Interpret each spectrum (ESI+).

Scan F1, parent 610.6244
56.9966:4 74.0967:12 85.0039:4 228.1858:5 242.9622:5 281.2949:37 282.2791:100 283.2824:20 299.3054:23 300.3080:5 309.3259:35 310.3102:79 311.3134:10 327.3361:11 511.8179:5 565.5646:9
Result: Ranked ion formulas (unconfirmed): C38H80N3O2+ 0.59. The first would be C38H79N3O2 as [M+H]+. If C38H80N3O2+: main product ions: 310.3102 C20H40NO+, 299.3054 C18H39N2O+, 282.2791 C18H36NO+, 281.2949 C18H37N2+, 74.0967 C4H12N+. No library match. Observed at 6.5 min.

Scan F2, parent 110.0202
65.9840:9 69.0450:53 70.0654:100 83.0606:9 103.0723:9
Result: No confident formula. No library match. Observed at 6.6 min.

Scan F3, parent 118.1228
59.0736:2 64.9577:1 72.0811:22[C4H10N+ (loss of C2H6O)] 74.0967:2[C4H12N+ (loss of C2H4O)] 100.1121:34[C6H14N+ (loss of H2O)] 101.1156:1 118.1228:100[precursor]
Result: [M+H]+ of C6H15NO, probably N,N-Diethylethanolamine, CCN(CC)CCO. Likely class: Organonitrogen compounds. Observed at 6.5 min.
Possible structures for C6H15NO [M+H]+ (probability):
- N,N-Diethylethanolamine, CCN(CC)CCO, p=89%
- other, p=11%

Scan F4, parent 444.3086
55.0547:17[C4H7+] 57.0703:42[C4H9+] 59.0496:5[C3H7O+] 83.0857:24[C6H11+] 98.9843:10[H4O4P+] 101.0962:32[C6H13O+] 102.0995:2 125.0001:4 142.1230:14 143.0107:15[C2H8O5P+] 199.0736:100[C6H16O5P+] 200.0769:6 225.0886:2 243.0994:2 299.1619:77[C12H28O6P+ (loss of C8H19NO)] 300.1653:12 399.2507:50[C18H40O7P+ (loss of C2H7N)] 400.2542:12
Result: Ion C20H47NO7P+, likely [M+NH4]+ of C20H43O7P; structure open. Likely class: Organic phosphoric acids and derivatives. Observed at 6.4 min.

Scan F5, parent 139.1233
51.0690:2 51.9155:2 57.0452:43[C2H5N2+ (loss of C6H10)] 70.9151:2 98.0601:11 98.0713:5 98.0966:8[C6H12N+ (loss of C2H3N)] 99.0553:2 99.0918:2[C5H11N2+ (loss of C3H4)] 111.0917:2[C6H11N2+ (loss of C2H4)] 122.1380:2 139.1234:100[precursor]
Result: Best ion formula, uncertain: C8H15N2+. Observed at 6.4 min.

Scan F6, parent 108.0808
55.0703:2 56.0393:2 80.0496:13[C5H6N+ (loss of C2H4)] 102.9831:3 108.0809:100[precursor]
Result: Ion C7H10N+, likely [M+H]+ of C7H9N; structure open. Observed at 6.6 min.
Possible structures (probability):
- 3-ethylpyridine, CCc1cccnc1 as [M+H]+, p=28%
- 1-ethylpyridin-1-ium, CC[n+]1ccccc1 as [M]+, p=7%
- other, p=65%

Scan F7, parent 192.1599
53.0792:5 61.0520:6 98.0965:11[C6H12N+ (loss of C3H10O3)] 129.8677:6 165.1112:6 174.1492:39[C9H20NO2+ (loss of H2O)] 192.1599:100[precursor]
Result: Tentatively Triisopropanolamine, CC(O)CN(CC(C)O)CC(C)O (C9H21NO3, [M+H]+). Observed at 6.5 min.
Possible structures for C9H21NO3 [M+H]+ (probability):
- Triisopropanolamine, CC(O)CN(CC(C)O)CC(C)O, p=61%
- other, p=39%

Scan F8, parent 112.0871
53.9606:3 59.0165:3 70.0654:21[C4H8N+ (loss of CH2N2)] 72.0810:90[C4H10N+ (loss of CN2)] 95.0604:11[C5H7N2+ (loss of NH3)] 95.9306:4 96.0444:17 96.0808:18 107.9640:4 112.0870:100[precursor]
Result: Ion C5H10N3+, likely [M+H]+ of C5H9N3; structure open. Observed at 6.5 min.
Possible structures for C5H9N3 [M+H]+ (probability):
- 2,5-dihydropyrrole-1-carboximidamide, N=C(N)N1CC=CC1, p=14%
- Histamine, NCCc1c[nH]cn1, p=13%
- other, p=73%

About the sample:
Species: Staphylococcus aureus
Instrument: Q Exactive
Preparation in this study: Culture supernatants sampled every 30 min up to 210 min; reverse phase C18 LC-MS/MS, positive electrospray, Q Exactive.
Material: culture supernatant
Medium: RPMI + 10% LB
Time: 210 min
Method: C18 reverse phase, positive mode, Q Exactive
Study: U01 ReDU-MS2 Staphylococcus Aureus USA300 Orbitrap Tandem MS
